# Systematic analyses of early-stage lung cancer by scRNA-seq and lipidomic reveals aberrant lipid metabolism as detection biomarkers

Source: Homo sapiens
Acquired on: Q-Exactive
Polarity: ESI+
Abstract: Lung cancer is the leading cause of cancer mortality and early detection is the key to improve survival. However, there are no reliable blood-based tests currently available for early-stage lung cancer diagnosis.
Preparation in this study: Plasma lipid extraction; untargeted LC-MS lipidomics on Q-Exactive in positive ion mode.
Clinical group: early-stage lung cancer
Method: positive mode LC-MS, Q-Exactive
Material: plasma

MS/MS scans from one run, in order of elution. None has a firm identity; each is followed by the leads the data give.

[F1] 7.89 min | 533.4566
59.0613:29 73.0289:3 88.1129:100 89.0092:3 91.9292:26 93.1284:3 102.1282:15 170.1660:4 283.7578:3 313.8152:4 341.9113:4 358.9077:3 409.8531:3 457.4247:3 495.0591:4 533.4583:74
The ion is C32H62NaO4+. This ion alone may not settle the call. Some main peaks are unassigned, so the spectrum may be mixed.

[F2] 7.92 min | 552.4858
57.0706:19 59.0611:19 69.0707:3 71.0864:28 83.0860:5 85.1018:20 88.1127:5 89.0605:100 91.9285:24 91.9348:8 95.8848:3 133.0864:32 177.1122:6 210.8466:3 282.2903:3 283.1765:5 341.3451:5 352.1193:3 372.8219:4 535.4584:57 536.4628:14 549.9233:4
[M+NH4]+ of C30H62O7; a weak lead is CCCCCCCCCCCCCCCCCCOCCOCCOCCOCCOCCOCCO or something close to it. Likely class: Organooxygen compounds. Estimated probability 0.64.
Peak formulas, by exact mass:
- 57.0706: C4H9+
- 71.0864: C5H11+
- 83.0860: C6H11+
- 85.1018: C6H13+
- 283.1765: C12H27O7+
- 535.4584: C30H63O7+ (NH3 lost)
Structure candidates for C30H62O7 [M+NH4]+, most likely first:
- 0.64 CCCCCCCCCCCCCCCCCCOCCOCCOCCOCCOCCOCCO
- 0.36 other

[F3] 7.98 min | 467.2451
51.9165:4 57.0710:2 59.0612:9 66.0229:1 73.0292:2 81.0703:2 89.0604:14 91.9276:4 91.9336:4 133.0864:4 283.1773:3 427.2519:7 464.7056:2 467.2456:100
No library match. No formula scored well. Small ions: 89.0604 C4H9O2+, 81.0703 C6H9+, 73.0292 C3H5O2+, 59.0612 C2H7N2+, 57.0710 C4H9+. Commonly read as 89.0604 (polyethylene glycol unit), though other structures fit.
